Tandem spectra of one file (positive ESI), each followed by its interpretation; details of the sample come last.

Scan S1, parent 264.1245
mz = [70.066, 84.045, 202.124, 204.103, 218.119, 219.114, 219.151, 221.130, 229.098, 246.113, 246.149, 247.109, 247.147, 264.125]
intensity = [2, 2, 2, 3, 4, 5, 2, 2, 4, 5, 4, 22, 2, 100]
Ion C14H18NO4+, likely [M+H]+ of C14H17NO4; structure open. RT = 2.5 min

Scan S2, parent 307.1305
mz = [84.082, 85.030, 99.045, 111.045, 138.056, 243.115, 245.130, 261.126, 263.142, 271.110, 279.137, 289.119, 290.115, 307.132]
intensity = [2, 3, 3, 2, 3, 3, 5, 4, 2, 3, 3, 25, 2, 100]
Ion C15H19N2O5+, likely [M+H]+ of C15H18N2O5; structure open. RT = 2.5 min.
Peak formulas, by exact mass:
307.132 C15H19N2O5+ (precursor)
289.119 C15H17N2O4+ (H2O lost)
279.137 C14H19N2O4+ (CO lost)
271.110 C15H15N2O3+ (2 H2O lost)
261.126 C14H17N2O3+ (CH2O2 lost)
245.130 C14H17N2O2+ (CH2O3 lost)
243.115 C14H15N2O2+ (CH2O2 + H2O lost)
138.056 C7H8NO2+
111.045 C6H7O2+
99.045 C5H7O2+
85.030 C4H5O2+
84.082 C5H10N+

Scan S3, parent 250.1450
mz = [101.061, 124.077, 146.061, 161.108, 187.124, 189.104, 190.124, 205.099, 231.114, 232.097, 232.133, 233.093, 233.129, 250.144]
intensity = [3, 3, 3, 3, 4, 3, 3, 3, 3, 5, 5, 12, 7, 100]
Ion formula C14H20NO3+; adduct and structure open. This scan alone may not settle the call. RT = 2.5 min

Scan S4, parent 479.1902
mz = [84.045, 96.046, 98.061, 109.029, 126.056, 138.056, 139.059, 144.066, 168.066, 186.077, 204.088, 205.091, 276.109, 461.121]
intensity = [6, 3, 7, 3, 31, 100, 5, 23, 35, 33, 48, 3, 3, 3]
Likely (NAG)(NAM)-None, CC(=O)NC1C(OC2C(CO)OC(O)C(NC(C)=O)C2OC(C)C(=O)O)OC(CO)C(O)C1O or a close isomer (C19H32N2O13, [M+H-H2O]+). RT = 2.5 min.
Ranked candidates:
(NAG)(NAM)-None, CC(=O)NC1C(OC2C(CO)OC(O)C(NC(C)=O)C2OC(C)C(=O)O)OC(CO)C(O)C1O as [M+H-H2O]+ 0.48
(NAG)(anNAM)-None, CC(=O)NC1C(OC2C3COC(O3)C(NC(C)=O)C2OC(C)C(=O)O)OC(CO)C(O)C1O as [M+H]+ 0.07
beta-MurNAc-(1->4)-GlcpNAc, CC(=O)NC1C(O)OC(CO)C(OC2OC(CO)C(O)C(OC(C)C(=O)O)C2NC(C)=O)C1O as [M+H-H2O]+ 0.07
CC(=O)NC1C(OC(=O)C(C)OC2C(O)C(CO)OC(O)C2NC(C)=O)OC(CO)C(O)C1O as [M+H-H2O]+ 0.03
something else 0.35
Peak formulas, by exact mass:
204.088 C8H14NO5+
186.077 C8H12NO4+
168.066 C8H10NO3+
144.066 C6H10NO3+
138.056 C7H8NO2+
126.056 C6H8NO2+
98.061 C5H8NO+
84.045 C4H6NO+

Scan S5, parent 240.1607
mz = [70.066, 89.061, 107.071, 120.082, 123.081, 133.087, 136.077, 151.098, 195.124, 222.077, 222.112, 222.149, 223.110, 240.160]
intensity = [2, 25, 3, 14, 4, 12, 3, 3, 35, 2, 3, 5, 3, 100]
Ion C13H22NO3+, likely [M+H]+ of C13H21NO3; structure open. RT = 2.6 min.
Peak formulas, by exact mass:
240.160 C13H22NO3+ (precursor)
222.149 C13H20NO2+ (H2O lost)
136.077 C8H10NO+
120.082 C8H10N+
107.071 C4H11O3+
70.066 C4H8N+

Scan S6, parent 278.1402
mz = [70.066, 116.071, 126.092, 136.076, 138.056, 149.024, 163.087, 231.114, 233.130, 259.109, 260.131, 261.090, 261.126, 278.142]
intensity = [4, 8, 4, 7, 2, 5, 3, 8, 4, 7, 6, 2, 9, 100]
Ion C15H20NO4+, likely [M+H]+ of C15H19NO4; structure open. RT = 2.6 min

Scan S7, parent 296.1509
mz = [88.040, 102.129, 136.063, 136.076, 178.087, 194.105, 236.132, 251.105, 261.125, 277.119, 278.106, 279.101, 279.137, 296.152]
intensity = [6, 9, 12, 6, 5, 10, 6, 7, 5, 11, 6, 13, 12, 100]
Tentative composition C15H22NO5+. This scan alone may not settle the call. RT = 2.6 min

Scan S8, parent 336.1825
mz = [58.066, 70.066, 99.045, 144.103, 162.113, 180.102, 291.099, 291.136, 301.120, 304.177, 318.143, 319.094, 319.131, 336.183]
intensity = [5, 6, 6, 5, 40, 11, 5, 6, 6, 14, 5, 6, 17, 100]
Fragments with one fitting formula: 144.103 C7H14NO2+, 99.045 C5H7O2+, 70.066 C4H8N+. No formula scored well. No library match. RT = 2.6 min

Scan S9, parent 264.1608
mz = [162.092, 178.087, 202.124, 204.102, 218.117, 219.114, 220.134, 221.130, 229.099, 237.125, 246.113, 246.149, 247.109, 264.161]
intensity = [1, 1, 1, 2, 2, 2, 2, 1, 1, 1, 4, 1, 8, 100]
Tentative composition C15H22NO3+. This scan alone may not settle the call. RT = 2.6 min

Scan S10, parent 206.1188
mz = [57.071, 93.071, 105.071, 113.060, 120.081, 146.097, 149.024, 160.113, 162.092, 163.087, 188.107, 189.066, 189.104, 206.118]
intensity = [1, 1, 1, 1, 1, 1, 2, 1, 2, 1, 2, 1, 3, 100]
Tentative composition C12H16NO2+. RT = 2.6 min.
Peak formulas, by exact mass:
206.118 C12H16NO2+ (precursor)
162.092 C10H12NO+ (C2H4O lost)
160.113 C11H14N+ (CH2O2 lost)
146.097 C10H12N+ (C2H4O2 lost)
120.081 C8H10N+ (C4H6O2 lost)
113.060 C6H9O2+ (C6H7N lost)
105.071 C8H9+
93.071 C7H9+
57.071 C4H9+

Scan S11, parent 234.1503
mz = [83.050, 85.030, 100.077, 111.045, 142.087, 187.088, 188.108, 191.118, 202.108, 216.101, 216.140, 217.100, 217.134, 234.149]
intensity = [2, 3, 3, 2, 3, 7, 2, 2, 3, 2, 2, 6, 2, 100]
Ion formula C14H20NO2+; adduct and structure open. This scan alone may not settle the call. RT = 2.6 min.
Peak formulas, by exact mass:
234.149 C14H20NO2+ (precursor)
216.140 C14H18NO+ (H2O lost)
188.108 C12H14NO+ (C2H6O lost)
142.087 C7H12NO2+ (C7H8 lost)
111.045 C6H7O2+
100.077 C5H10NO+
85.030 C4H5O2+
83.050 C5H7O+

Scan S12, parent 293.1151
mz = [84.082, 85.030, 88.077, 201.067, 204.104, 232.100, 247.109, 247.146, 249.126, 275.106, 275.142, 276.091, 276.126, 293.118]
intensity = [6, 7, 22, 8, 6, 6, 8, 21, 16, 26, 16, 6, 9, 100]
Neutral losses: CO2 to 249.126, CH2O2 to 247.109. Fragments with one fitting formula: 88.077 C4H10NO+, 84.082 C5H10N+. Often a marker: 84.082 (lysine or pipecolate immonium); isomers are possible. No formula scored well. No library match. RT = 2.6 min

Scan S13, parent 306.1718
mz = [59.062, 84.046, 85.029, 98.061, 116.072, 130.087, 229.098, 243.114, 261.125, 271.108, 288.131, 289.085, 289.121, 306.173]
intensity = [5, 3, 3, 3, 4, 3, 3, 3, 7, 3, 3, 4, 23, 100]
Tentative composition C17H24NO4+. This scan alone may not settle the call. RT = 2.7 min

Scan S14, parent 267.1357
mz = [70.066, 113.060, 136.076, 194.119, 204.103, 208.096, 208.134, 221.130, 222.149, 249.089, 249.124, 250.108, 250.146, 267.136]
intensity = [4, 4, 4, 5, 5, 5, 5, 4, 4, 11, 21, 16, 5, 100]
Tentative composition C13H19N2O4+. RT = 2.7 min.
Peak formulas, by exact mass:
267.136 C13H19N2O4+ (precursor)
250.108 C13H16NO4+ (NH3 lost)
249.124 C13H17N2O3+ (H2O lost)
221.130 C12H17N2O2+ (CH2O2 lost)
208.134 C12H18NO2+ (CHNO2 lost)
204.103 C12H14NO2+ (CH5NO2 lost)
194.119 C11H16NO2+ (C2H3NO2 lost)
136.076 C8H10NO+
113.060 C6H9O2+
70.066 C4H8N+

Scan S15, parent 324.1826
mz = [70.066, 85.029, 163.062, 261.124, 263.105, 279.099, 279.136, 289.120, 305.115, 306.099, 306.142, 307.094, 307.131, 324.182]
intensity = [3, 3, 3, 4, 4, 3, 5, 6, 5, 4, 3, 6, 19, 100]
Tentative composition C17H26NO5+. RT = 2.7 min

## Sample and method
Listed for the study as a whole: Synechococcus, environmental samples
Instrument: Q Exactive
Sample metadata: method: Pos mode, MS2
Title: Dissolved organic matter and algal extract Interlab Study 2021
Keywords: Marine water, Phytoplankton
Accession: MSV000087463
